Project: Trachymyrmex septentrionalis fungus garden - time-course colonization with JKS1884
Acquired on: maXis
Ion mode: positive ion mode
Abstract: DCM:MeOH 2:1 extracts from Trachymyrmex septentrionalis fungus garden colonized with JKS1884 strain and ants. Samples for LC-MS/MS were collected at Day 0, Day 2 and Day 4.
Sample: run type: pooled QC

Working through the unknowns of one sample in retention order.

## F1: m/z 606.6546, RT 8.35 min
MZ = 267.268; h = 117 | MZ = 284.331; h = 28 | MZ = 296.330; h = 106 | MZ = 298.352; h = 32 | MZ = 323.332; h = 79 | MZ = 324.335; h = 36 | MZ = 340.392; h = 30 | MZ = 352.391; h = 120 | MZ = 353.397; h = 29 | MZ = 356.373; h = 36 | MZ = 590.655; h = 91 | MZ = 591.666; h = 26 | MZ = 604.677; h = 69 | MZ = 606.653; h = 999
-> Unknown.

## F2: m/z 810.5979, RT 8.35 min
MZ = 146.984; h = 999; label = C4H4O4P+ | MZ = 184.076; h = 516; label = C12H10NO+ | MZ = 467.247; h = 119; label = C24H38NO6P+• | MZ = 605.556; h = 113; label = C39H73O4+ | MZ = 625.514; h = 257; label = C40H67NO4+• | MZ = 626.523; h = 172 | MZ = 627.532; h = 280 | MZ = 628.526; h = 99 | MZ = 749.515; h = 85 | MZ = 750.519; h = 103; label = C43H75O8P+• | MZ = 751.543; h = 140 | MZ = 752.530; h = 100; label = C42H75NO8P+ | MZ = 808.583; h = 98 | MZ = 810.605; h = 260; label = C46H85NO8P+ (precursor)
-> Likely formula C46H84NO8P ([M+H]+, ion C46H85NO8P+).

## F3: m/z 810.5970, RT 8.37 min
MZ = 146.985; h = 999; label = C4H4O4P+ | MZ = 184.075; h = 471; label = C5H15NO4P+ | MZ = 603.534; h = 182; label = C39H71O4+ | MZ = 605.545; h = 125 | MZ = 606.549; h = 106; label = C38H72NO4+ | MZ = 625.515; h = 186 | MZ = 626.523; h = 103 | MZ = 627.527; h = 223 | MZ = 628.537; h = 162 | MZ = 749.507; h = 149 | MZ = 750.522; h = 90 | MZ = 751.526; h = 111; label = C43H76O8P+ | MZ = 808.586; h = 101 | MZ = 810.596; h = 245; label = C46H85NO8P+ (precursor)
-> Probably PC 38:4, C46H84NO8P, as [M+H]+.

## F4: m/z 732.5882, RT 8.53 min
MZ = 109.104; h = 111 | MZ = 155.178; h = 118 | MZ = 184.073; h = 887; label = C5H15NO4P+ | MZ = 294.315; h = 110 | MZ = 308.292; h = 317 | MZ = 321.273; h = 134 | MZ = 339.289; h = 611 | MZ = 474.375; h = 203; label = C26H53NO4P+ | MZ = 498.378; h = 159 | MZ = 575.502; h = 154 | MZ = 589.549; h = 611 | MZ = 590.557; h = 361 | MZ = 591.568; h = 999 | MZ = 592.571; h = 535; label = C38H74NO3+
-> Best ion formula, uncertain: C41H83NO7P+.

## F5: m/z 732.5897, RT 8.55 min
MZ = 109.107; h = 154 | MZ = 184.075; h = 999 | MZ = 253.287; h = 191 | MZ = 270.150; h = 137; label = C17H20NO2+ | MZ = 306.278; h = 193 | MZ = 308.295; h = 295; label = C20H38NO+ | MZ = 339.287; h = 590 | MZ = 340.293; h = 174 | MZ = 474.375; h = 387; label = C26H53NO4P+ | MZ = 498.370; h = 139 | MZ = 589.552; h = 575 | MZ = 590.557; h = 289 | MZ = 591.569; h = 800 | MZ = 592.573; h = 377
-> Best ion formula, uncertain: C41H83NO7P+.

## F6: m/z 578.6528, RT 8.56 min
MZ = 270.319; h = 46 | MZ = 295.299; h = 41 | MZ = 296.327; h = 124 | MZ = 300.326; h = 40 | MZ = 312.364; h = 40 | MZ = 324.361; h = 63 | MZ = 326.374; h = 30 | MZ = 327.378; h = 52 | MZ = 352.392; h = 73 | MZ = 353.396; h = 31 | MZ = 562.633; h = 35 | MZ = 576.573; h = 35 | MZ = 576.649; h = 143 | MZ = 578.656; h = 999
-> No confident match or formula.

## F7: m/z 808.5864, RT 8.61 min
MZ = 146.984; h = 999; label = C4H4O4P+ | MZ = 164.997; h = 71; label = C4H6O5P+ | MZ = 184.074; h = 337; label = C5H15NO4P+ | MZ = 603.541; h = 99 | MZ = 605.550; h = 155; label = C39H73O4+ | MZ = 625.512; h = 249 | MZ = 626.531; h = 74 | MZ = 627.534; h = 252 | MZ = 628.533; h = 82; label = C40H70NO4+ | MZ = 749.520; h = 150; label = C43H74O8P+ | MZ = 750.510; h = 111; label = C42H73NO8P+ | MZ = 751.519; h = 199; label = C42H74NO8P+• | MZ = 752.526; h = 125; label = C42H75NO8P+ | MZ = 808.598; h = 214; label = C46H83NO8P+ (precursor)
-> Probably PC 38:5, C46H82NO8P, as [M+H]+.

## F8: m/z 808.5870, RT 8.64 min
MZ = 146.985; h = 999; label = C4H4O4P+ | MZ = 164.999; h = 65 | MZ = 184.075; h = 250; label = C5H15NO4P+ | MZ = 265.248; h = 68 | MZ = 577.520; h = 82; label = C37H69O4+ | MZ = 603.533; h = 133 | MZ = 605.542; h = 74 | MZ = 605.580; h = 67 | MZ = 625.509; h = 314 | MZ = 627.530; h = 222 | MZ = 749.509; h = 148 | MZ = 750.513; h = 81; label = C42H73NO8P+ | MZ = 751.525; h = 156 | MZ = 808.588; h = 149; label = C46H83NO8P+ (precursor)
-> Best ion formula, uncertain: C46H83NO8P+.

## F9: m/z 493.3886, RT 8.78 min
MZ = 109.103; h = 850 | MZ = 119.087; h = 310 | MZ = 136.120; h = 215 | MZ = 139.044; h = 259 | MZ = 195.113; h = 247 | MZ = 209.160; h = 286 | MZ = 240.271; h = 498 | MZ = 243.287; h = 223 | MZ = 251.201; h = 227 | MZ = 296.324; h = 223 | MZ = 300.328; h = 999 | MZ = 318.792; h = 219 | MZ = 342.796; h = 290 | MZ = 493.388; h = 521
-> Low-mass fragments fit 119.087 C9H11+, 109.103 C8H13+.

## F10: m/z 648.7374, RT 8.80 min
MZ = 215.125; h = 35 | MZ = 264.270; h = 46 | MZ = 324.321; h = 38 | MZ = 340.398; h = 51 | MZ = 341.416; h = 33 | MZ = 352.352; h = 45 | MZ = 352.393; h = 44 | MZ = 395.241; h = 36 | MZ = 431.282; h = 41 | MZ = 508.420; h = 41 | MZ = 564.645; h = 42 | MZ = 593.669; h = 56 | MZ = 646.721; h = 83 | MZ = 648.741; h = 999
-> Best ion formula, uncertain: C45H94N+.

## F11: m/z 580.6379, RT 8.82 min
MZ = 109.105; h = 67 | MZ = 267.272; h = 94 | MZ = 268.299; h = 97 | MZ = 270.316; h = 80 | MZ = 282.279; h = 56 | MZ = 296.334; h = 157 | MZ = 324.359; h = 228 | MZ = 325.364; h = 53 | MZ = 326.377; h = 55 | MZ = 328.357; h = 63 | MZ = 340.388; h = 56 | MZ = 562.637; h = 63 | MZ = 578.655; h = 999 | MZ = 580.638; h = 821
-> Best ion formula, uncertain: C39H82NO+.

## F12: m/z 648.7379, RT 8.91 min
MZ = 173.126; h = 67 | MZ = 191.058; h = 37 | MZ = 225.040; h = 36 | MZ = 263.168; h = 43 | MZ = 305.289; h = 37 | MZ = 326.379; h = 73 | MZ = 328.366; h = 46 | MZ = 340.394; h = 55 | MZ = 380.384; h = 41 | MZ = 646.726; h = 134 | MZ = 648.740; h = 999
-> Best ion formula, uncertain: C45H94N+.

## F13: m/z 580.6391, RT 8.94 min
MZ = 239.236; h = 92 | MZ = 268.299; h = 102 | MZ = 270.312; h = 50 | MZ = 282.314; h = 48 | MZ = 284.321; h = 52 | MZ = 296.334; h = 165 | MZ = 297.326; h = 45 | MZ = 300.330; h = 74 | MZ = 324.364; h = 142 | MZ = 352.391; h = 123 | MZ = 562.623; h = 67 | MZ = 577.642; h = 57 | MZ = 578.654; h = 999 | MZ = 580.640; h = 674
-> Best ion formula, uncertain: C39H82NO+. A better scan would help confirm this.

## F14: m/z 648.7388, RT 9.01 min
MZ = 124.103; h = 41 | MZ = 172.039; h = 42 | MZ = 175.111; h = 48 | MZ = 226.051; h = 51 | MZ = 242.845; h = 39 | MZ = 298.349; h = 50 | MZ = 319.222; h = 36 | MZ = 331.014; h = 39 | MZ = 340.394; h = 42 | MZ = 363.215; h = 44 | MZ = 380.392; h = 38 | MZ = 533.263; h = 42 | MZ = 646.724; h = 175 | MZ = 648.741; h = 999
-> Best ion formula, uncertain: C45H94N+. A better scan would help confirm this.

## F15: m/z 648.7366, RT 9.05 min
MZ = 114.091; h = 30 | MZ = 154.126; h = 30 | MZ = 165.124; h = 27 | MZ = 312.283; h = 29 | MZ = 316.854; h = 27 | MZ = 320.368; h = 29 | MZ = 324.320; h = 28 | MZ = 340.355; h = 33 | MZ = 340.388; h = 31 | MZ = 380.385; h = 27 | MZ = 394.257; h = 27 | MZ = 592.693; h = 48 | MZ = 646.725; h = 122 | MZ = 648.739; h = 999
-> Best ion formula, uncertain: C45H94N+.

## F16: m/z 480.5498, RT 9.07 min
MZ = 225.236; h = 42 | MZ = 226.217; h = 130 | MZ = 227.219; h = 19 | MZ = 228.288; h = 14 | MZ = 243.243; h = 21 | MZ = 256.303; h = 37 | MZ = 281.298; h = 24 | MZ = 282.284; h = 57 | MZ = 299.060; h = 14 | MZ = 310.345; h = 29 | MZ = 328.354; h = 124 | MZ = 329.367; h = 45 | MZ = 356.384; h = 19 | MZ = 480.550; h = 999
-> Best ion formula, uncertain: C33H70N+. A better scan would help confirm this.

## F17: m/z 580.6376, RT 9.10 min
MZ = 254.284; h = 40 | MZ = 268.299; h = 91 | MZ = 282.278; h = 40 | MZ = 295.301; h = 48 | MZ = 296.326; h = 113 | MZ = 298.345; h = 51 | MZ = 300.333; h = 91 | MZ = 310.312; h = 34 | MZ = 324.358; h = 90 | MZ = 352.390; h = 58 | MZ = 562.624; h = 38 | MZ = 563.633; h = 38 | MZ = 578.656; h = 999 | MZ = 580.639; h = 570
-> Best ion formula, uncertain: C39H82NO+. A better scan would help confirm this. Much of the strong signal is not assigned to this ion.

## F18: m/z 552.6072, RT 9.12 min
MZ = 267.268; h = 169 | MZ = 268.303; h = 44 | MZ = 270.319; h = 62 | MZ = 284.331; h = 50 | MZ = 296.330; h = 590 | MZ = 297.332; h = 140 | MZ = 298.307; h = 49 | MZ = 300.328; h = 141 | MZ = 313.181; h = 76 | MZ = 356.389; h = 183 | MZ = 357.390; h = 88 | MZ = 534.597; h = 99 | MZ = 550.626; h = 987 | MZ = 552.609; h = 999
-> Best ion formula, uncertain: C37H78NO+.

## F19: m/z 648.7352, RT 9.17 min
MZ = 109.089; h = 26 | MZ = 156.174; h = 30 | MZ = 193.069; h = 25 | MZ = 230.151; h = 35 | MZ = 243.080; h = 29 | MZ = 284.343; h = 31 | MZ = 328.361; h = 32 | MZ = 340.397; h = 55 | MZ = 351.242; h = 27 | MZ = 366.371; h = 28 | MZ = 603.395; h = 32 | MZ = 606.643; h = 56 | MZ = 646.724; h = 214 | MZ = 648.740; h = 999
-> Best ion formula, uncertain: C45H94N+.

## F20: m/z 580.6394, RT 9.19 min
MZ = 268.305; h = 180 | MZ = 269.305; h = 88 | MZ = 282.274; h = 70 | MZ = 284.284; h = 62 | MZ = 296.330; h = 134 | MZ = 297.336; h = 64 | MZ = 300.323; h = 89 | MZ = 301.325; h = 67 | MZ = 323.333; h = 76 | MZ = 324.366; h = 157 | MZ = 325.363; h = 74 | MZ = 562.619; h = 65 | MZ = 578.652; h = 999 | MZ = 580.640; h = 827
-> Best ion formula, uncertain: C39H82NO+. A better scan would help confirm this.

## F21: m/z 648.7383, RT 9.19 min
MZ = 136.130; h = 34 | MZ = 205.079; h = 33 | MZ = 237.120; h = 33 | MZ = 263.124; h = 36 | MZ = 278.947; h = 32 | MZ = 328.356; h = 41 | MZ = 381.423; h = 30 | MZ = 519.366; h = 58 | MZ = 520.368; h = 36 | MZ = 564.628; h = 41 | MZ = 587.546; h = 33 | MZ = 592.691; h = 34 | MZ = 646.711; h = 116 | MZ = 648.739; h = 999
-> Best ion formula, uncertain: C45H94N+. A better scan would help confirm this.

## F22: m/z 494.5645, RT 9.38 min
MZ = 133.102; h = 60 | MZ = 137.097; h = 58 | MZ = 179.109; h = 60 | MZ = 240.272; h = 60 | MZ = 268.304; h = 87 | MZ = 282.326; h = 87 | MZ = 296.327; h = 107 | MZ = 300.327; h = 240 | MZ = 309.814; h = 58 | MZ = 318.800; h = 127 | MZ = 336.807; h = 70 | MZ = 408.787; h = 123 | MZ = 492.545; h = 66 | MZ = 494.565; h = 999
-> Best ion formula, uncertain: C34H72N+.

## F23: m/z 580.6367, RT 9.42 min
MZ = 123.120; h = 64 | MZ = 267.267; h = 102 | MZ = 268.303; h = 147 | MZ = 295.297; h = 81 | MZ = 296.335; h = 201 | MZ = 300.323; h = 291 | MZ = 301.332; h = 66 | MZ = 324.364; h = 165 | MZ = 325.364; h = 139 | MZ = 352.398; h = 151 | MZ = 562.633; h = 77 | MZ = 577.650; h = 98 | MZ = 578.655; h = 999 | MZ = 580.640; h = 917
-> Best ion formula, uncertain: C39H82NO+. A better scan would help confirm this.

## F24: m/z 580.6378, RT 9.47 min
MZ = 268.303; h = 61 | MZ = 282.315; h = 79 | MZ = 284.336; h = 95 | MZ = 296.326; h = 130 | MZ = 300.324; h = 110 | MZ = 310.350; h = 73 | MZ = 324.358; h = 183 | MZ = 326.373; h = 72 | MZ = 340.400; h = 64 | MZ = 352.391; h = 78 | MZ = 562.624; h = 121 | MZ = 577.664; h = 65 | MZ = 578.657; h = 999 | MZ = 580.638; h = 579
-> Best ion formula, uncertain: C39H82NO+. A better scan would help confirm this.

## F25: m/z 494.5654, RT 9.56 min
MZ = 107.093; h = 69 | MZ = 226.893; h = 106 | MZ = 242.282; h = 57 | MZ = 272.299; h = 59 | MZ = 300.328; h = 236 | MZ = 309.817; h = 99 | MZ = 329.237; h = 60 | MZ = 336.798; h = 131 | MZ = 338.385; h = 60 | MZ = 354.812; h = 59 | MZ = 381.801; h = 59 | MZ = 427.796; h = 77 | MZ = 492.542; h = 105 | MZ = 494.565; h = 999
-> Best ion formula, uncertain: C34H72N+. A better scan would help confirm this.

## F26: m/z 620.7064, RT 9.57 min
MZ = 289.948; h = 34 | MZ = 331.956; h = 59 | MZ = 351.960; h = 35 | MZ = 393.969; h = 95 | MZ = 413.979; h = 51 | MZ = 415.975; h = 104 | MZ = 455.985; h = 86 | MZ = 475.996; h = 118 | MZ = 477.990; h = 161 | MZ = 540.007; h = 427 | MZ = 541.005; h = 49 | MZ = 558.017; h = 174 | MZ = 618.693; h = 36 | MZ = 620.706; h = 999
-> Likely inorganic or metal-containing ion.

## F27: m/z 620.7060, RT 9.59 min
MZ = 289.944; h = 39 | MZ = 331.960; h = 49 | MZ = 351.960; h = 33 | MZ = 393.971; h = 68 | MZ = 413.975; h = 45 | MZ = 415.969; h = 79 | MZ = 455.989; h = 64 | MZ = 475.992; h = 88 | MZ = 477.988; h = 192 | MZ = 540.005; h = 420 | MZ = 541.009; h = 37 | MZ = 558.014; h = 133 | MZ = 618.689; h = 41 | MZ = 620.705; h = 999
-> Likely inorganic or metal-containing ion.

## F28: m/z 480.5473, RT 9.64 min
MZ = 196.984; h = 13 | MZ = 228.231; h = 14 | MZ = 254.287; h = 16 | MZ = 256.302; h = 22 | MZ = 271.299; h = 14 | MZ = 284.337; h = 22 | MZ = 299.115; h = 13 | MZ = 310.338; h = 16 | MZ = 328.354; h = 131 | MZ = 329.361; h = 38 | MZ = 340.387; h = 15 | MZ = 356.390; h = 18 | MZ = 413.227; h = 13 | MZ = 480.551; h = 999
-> Best ion formula, uncertain: C33H70N+. A better scan would help confirm this.

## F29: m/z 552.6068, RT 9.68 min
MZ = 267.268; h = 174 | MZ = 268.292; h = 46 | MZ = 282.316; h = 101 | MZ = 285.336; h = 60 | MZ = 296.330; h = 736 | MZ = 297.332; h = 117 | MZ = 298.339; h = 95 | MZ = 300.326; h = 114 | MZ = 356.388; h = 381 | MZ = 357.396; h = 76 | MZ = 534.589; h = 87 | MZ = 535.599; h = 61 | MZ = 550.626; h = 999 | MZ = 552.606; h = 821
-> Best ion formula, uncertain: C37H78NO+.
